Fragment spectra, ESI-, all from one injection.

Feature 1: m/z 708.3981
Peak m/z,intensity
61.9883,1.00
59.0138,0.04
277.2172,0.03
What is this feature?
Tentative composition C37H58NO12-. CE 27.5.

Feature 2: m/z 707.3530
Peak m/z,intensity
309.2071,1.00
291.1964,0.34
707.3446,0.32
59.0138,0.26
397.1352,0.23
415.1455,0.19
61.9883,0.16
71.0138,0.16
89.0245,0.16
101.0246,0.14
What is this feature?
Fragments with one fitting formula: 101.0246 C4H5O3-, 89.0245 C3H5O3-, 71.0138 C3H3O2-, 59.0138 C2H3O2-. No confident formula. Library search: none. CE 27.5.

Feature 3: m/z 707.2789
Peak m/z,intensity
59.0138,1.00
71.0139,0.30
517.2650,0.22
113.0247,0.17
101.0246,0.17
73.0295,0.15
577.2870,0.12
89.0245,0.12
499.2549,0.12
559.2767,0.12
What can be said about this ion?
Tentative composition C31H47O18-. CE 27.5.

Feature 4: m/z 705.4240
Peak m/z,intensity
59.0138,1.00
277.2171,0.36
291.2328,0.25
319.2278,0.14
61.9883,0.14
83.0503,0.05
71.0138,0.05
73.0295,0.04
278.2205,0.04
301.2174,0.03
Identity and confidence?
Fragments with one fitting formula: 83.0503 C5H7O-, 59.0138 C2H3O2-. Ranked ion formulas (unconfirmed): C38H62N2O8P-, score 0.11. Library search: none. CE 27.5.

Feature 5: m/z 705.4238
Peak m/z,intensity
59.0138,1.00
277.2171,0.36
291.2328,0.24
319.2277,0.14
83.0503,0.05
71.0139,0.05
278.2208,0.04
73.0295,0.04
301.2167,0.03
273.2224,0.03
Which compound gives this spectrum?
Fragments with one fitting formula: 83.0503 C5H7O-, 59.0138 C2H3O2-. Ranked ion formulas (unconfirmed): C38H62N2O8P-, score 0.15. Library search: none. CE 27.5.

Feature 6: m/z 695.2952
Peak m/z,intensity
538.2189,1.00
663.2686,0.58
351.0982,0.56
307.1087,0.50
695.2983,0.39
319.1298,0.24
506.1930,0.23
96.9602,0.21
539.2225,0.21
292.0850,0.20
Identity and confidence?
No confident formula. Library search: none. CE 27.5.

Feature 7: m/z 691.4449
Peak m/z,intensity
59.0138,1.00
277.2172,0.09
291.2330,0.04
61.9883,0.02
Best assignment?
Tentative composition C39H63O10-. CE 27.5.

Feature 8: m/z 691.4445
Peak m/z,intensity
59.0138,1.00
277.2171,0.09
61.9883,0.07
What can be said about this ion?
Tentative composition C39H63O10-. CE 27.5.

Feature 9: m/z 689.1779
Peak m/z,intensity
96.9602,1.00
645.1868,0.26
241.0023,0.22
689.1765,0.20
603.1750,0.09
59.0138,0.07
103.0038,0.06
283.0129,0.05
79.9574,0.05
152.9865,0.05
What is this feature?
Fragments with one fitting formula: 103.0038 C3H3O4-, 59.0138 C2H3O2-. No confident formula. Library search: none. CE 27.5.

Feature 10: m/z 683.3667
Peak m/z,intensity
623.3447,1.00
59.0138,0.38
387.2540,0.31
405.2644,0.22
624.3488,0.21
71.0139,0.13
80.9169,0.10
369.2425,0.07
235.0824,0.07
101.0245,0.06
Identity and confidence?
Fragments with one fitting formula: 101.0245 C4H5O3-, 71.0139 C3H3O2-, 59.0138 C2H3O2-. No confident formula. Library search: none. CE 27.5.

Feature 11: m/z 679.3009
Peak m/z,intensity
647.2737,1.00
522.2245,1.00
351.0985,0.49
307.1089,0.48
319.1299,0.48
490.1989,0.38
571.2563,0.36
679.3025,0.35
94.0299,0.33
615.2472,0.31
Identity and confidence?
Fragments with one fitting formula: 94.0299 C5H4NO-. No confident formula. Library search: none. CE 27.5.

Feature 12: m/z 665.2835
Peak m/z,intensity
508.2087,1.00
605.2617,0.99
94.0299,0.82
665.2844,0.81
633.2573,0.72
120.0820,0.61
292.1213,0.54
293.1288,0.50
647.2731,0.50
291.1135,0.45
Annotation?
Precursor loses H2O to 647.2731, CH4O to 633.2573. Fragments with one fitting formula: 120.0820 C8H10N-, 94.0299 C5H4NO-. No confident formula. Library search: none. CE 27.5.

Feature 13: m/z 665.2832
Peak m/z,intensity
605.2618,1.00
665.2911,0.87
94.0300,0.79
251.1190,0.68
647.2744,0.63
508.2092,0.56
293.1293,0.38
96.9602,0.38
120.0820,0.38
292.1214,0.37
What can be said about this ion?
Precursor loses H2O to 647.2744. Fragments with one fitting formula: 120.0820 C8H10N-, 94.0300 C5H4NO-. No confident formula. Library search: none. CE 27.5.

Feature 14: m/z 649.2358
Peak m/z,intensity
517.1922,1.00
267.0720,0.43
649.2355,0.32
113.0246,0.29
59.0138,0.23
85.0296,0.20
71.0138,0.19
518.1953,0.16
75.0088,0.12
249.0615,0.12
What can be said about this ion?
Fragments with one fitting formula: 113.0246 C5H5O3-, 85.0296 C4H5O2-, 75.0088 C2H3O3-, 71.0138 C3H3O2-, 59.0138 C2H3O2-. Ranked ion formulas (unconfirmed): C28H41O17-, score 0.53. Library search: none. CE 27.5.

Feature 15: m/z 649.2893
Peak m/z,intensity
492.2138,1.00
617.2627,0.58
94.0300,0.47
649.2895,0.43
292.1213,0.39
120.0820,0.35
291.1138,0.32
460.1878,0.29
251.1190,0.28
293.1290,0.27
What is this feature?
Fragments with one fitting formula: 120.0820 C8H10N-, 94.0300 C5H4NO-. No confident formula. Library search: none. CE 27.5.

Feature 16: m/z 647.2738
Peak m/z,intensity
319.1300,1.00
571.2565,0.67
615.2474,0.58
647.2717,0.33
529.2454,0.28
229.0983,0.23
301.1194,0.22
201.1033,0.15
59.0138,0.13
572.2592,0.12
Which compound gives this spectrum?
Fragments with one fitting formula: 59.0138 C2H3O2-. No confident formula. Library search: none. CE 27.5.

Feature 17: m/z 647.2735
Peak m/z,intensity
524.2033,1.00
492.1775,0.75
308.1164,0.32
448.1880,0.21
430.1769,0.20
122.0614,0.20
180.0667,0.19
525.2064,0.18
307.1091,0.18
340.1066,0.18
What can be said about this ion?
Fragments with one fitting formula: 122.0614 C7H8NO-. No confident formula. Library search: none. CE 27.5.

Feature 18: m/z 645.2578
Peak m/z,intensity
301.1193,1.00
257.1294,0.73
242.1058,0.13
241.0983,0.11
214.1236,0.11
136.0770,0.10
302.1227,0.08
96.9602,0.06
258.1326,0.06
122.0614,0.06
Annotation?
Ion C34H37N4O9-, likely [M-H]- of C34H38N4O9; structure open. CE 27.5.

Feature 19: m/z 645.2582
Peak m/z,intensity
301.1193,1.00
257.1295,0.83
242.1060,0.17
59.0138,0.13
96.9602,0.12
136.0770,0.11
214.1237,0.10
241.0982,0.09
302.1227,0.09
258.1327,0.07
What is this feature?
Ion C34H37N4O9-, likely [M-H]- of C34H38N4O9; structure open. CE 27.5.

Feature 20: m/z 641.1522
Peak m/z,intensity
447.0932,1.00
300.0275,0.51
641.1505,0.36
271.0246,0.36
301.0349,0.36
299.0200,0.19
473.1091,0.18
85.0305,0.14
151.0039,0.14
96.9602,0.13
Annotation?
Ranked ion formulas (unconfirmed): C31H29O15-, score 0.81. The first would be C31H30O15 as [M-H]-. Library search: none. CE 27.5.

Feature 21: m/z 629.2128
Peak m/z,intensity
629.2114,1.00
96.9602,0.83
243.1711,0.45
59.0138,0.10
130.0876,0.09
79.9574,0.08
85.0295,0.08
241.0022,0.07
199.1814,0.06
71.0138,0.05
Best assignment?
Fragments with one fitting formula: 130.0876 C6H12NO2-, 85.0295 C4H5O2-, 71.0138 C3H3O2-, 59.0138 C2H3O2-. No confident formula. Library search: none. CE 27.5.

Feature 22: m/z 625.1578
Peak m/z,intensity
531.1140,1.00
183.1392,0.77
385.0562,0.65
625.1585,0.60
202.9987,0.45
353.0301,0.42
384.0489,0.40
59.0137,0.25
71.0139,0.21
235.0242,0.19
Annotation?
Ion C31H29O14-, likely [M-H]- of C31H30O14; structure open. CE 27.5.

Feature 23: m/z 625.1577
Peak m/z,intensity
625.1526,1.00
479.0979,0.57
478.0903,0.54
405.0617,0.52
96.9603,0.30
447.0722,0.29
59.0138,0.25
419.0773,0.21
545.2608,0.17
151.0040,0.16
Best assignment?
Fragments with one fitting formula: 59.0138 C2H3O2-. No confident formula. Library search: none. CE 27.5.

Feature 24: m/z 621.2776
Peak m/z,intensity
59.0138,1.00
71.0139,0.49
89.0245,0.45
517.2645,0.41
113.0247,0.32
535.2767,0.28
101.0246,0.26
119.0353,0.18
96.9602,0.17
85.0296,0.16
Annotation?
Ion C28H45O15-, likely [M-H]- of C28H46O15; structure open. CE 27.5.

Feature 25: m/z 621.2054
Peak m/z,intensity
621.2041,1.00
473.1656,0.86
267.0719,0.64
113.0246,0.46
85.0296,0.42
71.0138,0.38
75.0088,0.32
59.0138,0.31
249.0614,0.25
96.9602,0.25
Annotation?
Fragments with one fitting formula: 113.0246 C5H5O3-, 85.0296 C4H5O2-, 75.0088 C2H3O3-, 71.0138 C3H3O2-, 59.0138 C2H3O2-. Ranked ion formulas (unconfirmed): C23H41O17S-, score 0.20. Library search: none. CE 27.5.

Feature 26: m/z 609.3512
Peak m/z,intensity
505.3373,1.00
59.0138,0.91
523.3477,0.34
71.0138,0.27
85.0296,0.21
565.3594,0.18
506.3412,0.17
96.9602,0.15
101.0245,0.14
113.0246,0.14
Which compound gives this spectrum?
Ion C29H53O13-, likely [M-H]- of C29H54O13; structure open. CE 27.5.

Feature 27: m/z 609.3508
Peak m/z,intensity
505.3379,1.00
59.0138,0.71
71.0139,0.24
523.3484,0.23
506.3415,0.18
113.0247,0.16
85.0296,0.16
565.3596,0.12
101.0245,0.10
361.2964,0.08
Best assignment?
Ion C29H53O13-, likely [M-H]- of C29H54O13; structure open. CE 27.5.

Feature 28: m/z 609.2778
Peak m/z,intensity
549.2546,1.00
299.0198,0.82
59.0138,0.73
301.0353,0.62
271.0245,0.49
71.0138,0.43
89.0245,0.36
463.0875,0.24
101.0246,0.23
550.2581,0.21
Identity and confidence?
Tentative composition C27H45O15-. CE 27.5.

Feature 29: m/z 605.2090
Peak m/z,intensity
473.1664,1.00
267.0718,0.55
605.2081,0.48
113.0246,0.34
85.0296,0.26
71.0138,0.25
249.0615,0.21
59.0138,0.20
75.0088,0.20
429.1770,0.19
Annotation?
Precursor loses C6H8O6 to 429.1770. Tentative composition C26H37O16-. CE 27.5.

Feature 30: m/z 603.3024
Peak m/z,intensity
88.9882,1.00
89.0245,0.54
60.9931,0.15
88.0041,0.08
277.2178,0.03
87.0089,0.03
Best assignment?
Fragments with one fitting formula: 89.0245 C3H5O3-. Ranked ion formulas (unconfirmed): C30H43N4O9-, score 0.42. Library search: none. CE 27.5.

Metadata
Study organism: Pithecellobium dulce
MS platform: Q Exactive
Title: Reference metabolome of Pithecellobium dulce, several tissues, redundant spectra removed
